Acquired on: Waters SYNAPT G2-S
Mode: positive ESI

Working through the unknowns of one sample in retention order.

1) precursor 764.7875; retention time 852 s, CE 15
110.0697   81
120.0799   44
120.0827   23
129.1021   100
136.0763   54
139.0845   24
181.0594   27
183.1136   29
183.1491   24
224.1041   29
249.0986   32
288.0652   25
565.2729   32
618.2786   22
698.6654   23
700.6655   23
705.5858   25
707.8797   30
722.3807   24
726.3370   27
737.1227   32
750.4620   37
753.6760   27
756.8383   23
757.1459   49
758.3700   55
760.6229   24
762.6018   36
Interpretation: Small ions: 136.0763 C8H10NO+. The spectrum may be mixed.

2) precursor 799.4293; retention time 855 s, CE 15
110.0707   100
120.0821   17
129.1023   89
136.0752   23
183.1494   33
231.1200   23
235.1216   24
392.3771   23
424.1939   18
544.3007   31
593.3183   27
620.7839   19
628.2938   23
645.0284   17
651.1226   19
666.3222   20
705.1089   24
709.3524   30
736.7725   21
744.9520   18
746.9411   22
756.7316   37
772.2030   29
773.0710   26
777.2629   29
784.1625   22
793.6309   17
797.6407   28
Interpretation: Small ions: 129.1023 C6H13N2O+, 110.0707 C5H8N3+. The spectrum may be mixed.

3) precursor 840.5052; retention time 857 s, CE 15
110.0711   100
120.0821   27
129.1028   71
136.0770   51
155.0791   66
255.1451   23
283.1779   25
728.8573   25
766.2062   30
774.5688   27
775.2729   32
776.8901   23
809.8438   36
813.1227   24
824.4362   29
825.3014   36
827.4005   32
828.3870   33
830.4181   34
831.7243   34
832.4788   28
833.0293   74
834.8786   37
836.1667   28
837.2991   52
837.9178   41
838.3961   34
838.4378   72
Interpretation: Small ions: 129.1028 C6H13N2O+, 110.0711 C5H8N3+. The spectrum may be mixed.

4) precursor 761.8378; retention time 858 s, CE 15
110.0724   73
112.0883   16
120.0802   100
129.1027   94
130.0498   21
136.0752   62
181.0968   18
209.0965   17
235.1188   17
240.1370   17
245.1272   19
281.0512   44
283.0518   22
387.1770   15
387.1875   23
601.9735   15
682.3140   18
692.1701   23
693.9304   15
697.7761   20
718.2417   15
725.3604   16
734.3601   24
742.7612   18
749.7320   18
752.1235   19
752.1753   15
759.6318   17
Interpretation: Small ions: 130.0498 C5H8NO3+, 129.1027 C6H13N2O+, 120.0802 C8H10N+. The spectrum may be mixed.

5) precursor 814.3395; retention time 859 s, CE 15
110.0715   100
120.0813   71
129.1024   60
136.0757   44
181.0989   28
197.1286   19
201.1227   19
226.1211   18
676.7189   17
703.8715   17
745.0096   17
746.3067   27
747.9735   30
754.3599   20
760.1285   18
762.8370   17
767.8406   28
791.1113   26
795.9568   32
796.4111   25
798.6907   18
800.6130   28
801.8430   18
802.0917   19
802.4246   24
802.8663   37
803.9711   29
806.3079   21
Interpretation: Small ions: 136.0757 C8H10NO+, 129.1024 C6H13N2O+, 120.0813 C8H10N+. The spectrum may be mixed.

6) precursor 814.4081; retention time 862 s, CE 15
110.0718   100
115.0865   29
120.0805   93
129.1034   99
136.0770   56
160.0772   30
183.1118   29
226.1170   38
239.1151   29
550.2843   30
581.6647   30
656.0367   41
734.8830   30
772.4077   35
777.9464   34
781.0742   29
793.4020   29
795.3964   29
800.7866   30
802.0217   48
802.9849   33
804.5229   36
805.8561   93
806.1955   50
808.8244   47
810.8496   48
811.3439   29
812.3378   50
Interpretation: Small ions: 120.0805 C8H10N+, 115.0865 C5H11N2O+. The spectrum may be mixed.

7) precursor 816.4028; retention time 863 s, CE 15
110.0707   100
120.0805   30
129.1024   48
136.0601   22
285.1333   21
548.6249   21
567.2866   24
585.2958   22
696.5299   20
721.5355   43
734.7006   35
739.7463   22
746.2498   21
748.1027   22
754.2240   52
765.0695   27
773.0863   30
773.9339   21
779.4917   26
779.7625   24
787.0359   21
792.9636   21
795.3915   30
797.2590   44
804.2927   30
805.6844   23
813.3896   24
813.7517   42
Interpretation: Small ions: 129.1024 C6H13N2O+, 120.0805 C8H10N+, 110.0707 C5H8N3+. The spectrum may be mixed.

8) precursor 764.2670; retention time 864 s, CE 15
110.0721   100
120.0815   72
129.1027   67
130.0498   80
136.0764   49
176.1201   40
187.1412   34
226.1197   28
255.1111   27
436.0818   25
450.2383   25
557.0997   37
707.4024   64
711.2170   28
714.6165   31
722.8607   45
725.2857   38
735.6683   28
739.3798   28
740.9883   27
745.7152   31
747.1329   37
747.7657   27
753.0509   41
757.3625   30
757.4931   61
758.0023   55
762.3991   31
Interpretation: Small ions: 136.0764 C8H10NO+, 130.0498 C5H8NO3+, 129.1027 C6H13N2O+, 120.0815 C8H10N+. The spectrum may be mixed.

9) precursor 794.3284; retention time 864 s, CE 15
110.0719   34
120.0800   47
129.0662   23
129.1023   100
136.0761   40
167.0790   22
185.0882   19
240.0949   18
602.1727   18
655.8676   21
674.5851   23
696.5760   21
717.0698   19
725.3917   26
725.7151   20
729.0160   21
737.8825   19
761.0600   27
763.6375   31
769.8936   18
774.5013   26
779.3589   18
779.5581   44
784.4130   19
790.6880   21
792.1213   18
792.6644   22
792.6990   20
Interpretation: Small ions: 136.0761 C8H10NO+, 129.1023 C6H13N2O+, 120.0800 C8H10N+. The spectrum may be mixed.

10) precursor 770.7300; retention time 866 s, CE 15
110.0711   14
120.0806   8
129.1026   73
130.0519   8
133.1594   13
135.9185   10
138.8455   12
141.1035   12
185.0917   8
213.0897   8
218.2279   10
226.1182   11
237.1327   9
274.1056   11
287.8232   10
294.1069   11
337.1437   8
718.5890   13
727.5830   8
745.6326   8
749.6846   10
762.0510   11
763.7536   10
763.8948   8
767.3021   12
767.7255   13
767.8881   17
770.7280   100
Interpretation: Small ions: 129.1026 C6H13N2O+, 120.0806 C8H10N+, 110.0711 C5H8N3+. The spectrum may be mixed.

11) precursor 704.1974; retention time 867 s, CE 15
110.0702   1
112.0851   1
129.1028   2
168.1114   1
226.1193   1
403.1170   1
483.1105   35 C16H28KO14+
483.2241   1
484.1060   3 C15H27KNO14+
484.1175   3
485.1055   3
485.1242   1
516.5267   1
584.1579   9 C20H35KNO16+ loss of C4H8O4
585.1611   1
586.1538   2 C23H33KNO14+ loss of CH10O6
603.2400   1
603.3466   1
617.8409   1
638.4996   1
667.3367   1
686.3444   1
688.8695   1
696.3603   1
701.7408   2
704.1987   100 C24H43KNO20+ (precursor)
Interpretation: Tentative composition C24H43KNO20+. Another ion of the same compound would help confirm this. The spectrum may be mixed.

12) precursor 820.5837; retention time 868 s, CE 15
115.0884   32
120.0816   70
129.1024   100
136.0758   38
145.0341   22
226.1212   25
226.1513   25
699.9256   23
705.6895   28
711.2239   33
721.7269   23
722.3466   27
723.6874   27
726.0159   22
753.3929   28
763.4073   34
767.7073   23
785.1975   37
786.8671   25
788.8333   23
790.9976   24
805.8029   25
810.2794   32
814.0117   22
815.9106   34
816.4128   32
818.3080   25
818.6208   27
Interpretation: Small ions: 136.0758 C8H10NO+, 129.1024 C6H13N2O+, 120.0816 C8H10N+. The spectrum may be mixed.

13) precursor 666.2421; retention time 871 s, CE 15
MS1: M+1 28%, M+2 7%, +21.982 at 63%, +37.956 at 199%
109.0281   25 C6H5O2+
110.0688   16
126.0531   22
126.0572   11
127.0395   40 C6H7O3+
144.0639   21
144.0679   25
145.0500   21 C6H9O4+
156.0643   23
162.0768   100 C6H12NO4+
168.0646   21 C8H10NO3+
180.0670   14
180.0852   26
186.0748   18
204.0874   61 C8H14NO5+
222.0941   46
240.0867   25 C11H14NO5+
288.1062   37 C12H18NO7+
288.1140   11 C20H16O2+•
306.1177   50 C12H20NO8+
324.1299   59 C12H22NO9+
342.1402   68 C12H24NO10+
486.1768   11
504.1968   12
587.9637   20
648.2206   14
648.2402   14
666.2422   11 C24H44NO20+ (precursor)
Interpretation: Tentative composition C24H44NO20+.

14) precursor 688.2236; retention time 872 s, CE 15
110.0700   4
120.0813   2
129.1008   3
305.0754   3
305.0823   4 C19H13O4+
305.0895   3
347.0944   10 C12H20NaO10+
407.1166   6
467.1353   100 C16H28NaO14+
468.1303   7 C15H27NNaO14+
468.1414   14
469.1416   2
568.1815   19
569.1887   3
624.7494   4
679.3223   2
688.2225   43 C24H43NNaO20+ (precursor)
Interpretation: Tentative composition C24H43NNaO20+. Another ion of the same compound would help confirm this. The spectrum may be mixed.

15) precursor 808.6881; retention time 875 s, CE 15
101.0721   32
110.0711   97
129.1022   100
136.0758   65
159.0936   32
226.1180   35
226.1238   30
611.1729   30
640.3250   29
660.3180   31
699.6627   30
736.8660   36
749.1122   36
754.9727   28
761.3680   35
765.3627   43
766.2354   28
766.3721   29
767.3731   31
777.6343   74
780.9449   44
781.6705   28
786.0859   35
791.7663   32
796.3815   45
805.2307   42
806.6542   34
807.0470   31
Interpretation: Small ions: 136.0758 C8H10NO+, 110.0711 C5H8N3+. The spectrum may be mixed.

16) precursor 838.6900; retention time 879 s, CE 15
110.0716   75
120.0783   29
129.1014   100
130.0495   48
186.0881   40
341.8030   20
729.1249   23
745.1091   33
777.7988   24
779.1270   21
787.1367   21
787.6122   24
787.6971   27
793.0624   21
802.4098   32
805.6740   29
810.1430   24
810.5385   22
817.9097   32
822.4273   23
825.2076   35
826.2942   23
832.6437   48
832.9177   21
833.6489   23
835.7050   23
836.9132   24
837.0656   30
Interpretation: Tentative composition C53H92NO6+. Some main peaks are unassigned, so the spectrum may be mixed. The spectrum may be mixed.

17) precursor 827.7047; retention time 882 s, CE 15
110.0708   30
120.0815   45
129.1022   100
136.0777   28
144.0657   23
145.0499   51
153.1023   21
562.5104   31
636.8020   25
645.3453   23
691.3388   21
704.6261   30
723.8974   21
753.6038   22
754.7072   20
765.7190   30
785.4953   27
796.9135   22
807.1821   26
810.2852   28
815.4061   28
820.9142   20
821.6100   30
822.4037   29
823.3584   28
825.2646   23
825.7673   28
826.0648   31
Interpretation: Small ions: 153.1023 C8H13N2O+, 144.0657 C6H10NO3+, 129.1022 C6H13N2O+, 120.0815 C8H10N+, 110.0708 C5H8N3+. The spectrum may be mixed.

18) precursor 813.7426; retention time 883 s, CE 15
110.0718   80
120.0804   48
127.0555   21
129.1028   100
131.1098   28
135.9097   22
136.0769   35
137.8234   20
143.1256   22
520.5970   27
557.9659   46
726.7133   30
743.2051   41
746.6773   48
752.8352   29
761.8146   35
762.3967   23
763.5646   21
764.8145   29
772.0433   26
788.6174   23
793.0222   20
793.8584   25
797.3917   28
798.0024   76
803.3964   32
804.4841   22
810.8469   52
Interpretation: Small ions: 129.1028 C6H13N2O+, 120.0804 C8H10N+. The spectrum may be mixed.

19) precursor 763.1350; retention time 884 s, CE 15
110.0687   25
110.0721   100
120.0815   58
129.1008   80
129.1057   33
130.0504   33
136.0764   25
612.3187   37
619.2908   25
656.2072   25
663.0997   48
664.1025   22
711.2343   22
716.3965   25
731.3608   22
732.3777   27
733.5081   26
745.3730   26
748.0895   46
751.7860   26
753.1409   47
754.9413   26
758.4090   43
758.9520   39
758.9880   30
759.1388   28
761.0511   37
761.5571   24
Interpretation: Small ions: 136.0764 C8H10NO+, 130.0504 C5H8NO3+, 120.0815 C8H10N+. The spectrum may be mixed.
